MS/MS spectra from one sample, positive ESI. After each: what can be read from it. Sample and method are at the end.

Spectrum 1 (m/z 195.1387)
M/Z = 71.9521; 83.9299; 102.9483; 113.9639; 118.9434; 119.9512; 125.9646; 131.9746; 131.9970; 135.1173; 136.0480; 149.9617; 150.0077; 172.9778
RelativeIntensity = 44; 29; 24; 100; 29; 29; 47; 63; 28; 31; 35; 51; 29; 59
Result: Composition C12H19O2+; not identified further. This scan alone may not settle the call. Much of the strong signal is not assigned to this ion. RT 173 s.

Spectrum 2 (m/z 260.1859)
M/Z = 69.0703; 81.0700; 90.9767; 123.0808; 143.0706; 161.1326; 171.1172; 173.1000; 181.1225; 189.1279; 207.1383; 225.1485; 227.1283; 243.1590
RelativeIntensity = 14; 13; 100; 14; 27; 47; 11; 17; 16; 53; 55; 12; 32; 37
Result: Likely formula C13H22O4 ([M+NH4]+, ion C13H26NO4+). (p = 0.94). RT 179 s.
Annotated peaks: m/z 243.1590 C13H23O4+ (NH3 lost); m/z 225.1485 C13H21O3+ (H2O + NH3 lost); m/z 207.1383 C13H19O2+ (2 H2O + NH3 lost); m/z 189.1279 C13H17O+ (H9NO3 lost); m/z 181.1225 C11H17O2+ (C2H9NO2 lost); m/z 171.1172 C13H15+ (H11NO4 lost); m/z 161.1326 C12H17+ (CH9NO4 lost); m/z 143.0706 C7H11O3+; m/z 123.0808 C8H11O+; m/z 81.0700 C6H9+; m/z 69.0703 C5H9+

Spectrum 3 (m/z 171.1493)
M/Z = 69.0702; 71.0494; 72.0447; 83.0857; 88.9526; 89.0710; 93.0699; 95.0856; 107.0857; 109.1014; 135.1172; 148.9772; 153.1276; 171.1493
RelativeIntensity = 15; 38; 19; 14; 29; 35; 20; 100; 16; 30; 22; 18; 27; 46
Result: Tentatively 3-Cyclohexyl-1,1-dimethylurea, CN(C)C(=O)NC1CCCCC1 or a related isomer (C9H18N2O, [M+H]+). (p = 0.51). RT 187 s.
Candidates for C9H18N2O [M+H]+, with the chance of each: 3-Cyclohexyl-1,1-dimethylurea, CN(C)C(=O)NC1CCCCC1 (30%); other (70%)
Annotated peaks: m/z 171.1493 precursor; m/z 109.1014 C8H13+ (CH6N2O lost); m/z 107.0857 C8H11+ (CH8N2O lost); m/z 95.0856 C7H11+ (C2H8N2O lost); m/z 93.0699 C7H9+ (C2H10N2O lost); m/z 89.0710 C3H9N2O+ (C6H10 lost); m/z 83.0857 C6H11+ (C3H8N2O lost); m/z 72.0447 C3H6NO+ (C6H13N lost); m/z 71.0494 C4H7O+; m/z 69.0702 C5H9+

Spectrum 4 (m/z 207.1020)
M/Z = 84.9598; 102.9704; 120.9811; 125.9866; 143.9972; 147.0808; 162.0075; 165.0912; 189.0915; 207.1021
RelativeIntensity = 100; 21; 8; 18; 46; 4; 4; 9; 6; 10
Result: Likely calcium adduct ion: CaC6H19N2O3+. (p = 0.75). RT 210 s.

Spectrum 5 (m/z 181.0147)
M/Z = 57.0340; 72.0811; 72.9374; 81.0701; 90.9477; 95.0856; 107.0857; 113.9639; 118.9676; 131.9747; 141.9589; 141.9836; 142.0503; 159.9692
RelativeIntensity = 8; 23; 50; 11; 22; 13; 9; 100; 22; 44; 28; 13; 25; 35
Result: Reads as inorganic or metal-containing ion. (p = 0.80). RT 215 s.

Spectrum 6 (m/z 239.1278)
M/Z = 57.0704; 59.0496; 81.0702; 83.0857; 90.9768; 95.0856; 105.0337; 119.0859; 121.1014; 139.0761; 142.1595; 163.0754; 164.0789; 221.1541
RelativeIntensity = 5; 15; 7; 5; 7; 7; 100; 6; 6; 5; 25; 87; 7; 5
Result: Likely formula C13H18O4 ([M+H]+, ion C13H19O4+). Likely class: Benzene and substituted derivatives. (p = 0.80). RT 218 s.
Annotated peaks: m/z 163.0754 C10H11O2+ (C3H8O2 lost); m/z 139.0761 C8H11O2+; m/z 121.1014 C9H13+; m/z 119.0859 C9H11+; m/z 105.0337 C7H5O+; m/z 95.0856 C7H11+; m/z 83.0857 C6H11+; m/z 81.0702 C6H9+; m/z 59.0496 C3H7O+; m/z 57.0704 C4H9+

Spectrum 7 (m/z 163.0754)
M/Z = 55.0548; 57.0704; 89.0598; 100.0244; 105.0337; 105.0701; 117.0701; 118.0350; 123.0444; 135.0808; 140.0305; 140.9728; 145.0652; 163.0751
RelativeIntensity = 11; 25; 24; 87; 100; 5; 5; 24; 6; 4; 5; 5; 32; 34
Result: Composition C10H11O2+; not identified further. RT 218 s.

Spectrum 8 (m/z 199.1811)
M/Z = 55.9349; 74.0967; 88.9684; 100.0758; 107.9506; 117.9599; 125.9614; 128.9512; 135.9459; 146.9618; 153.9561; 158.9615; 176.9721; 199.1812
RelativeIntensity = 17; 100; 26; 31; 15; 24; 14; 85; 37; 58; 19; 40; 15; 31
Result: Ion formula probably C11H23N2O+. This spectrum alone may not be enough to confirm it. Much of the strong signal is not assigned to this ion. RT 221 s.

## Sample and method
Organism or sample type: Mus musculus
Instrument: Q Exactive
Study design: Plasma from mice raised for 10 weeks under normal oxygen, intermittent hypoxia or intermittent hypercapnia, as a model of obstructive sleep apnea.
Material: blood plasma
Time: 10 weeks
Title: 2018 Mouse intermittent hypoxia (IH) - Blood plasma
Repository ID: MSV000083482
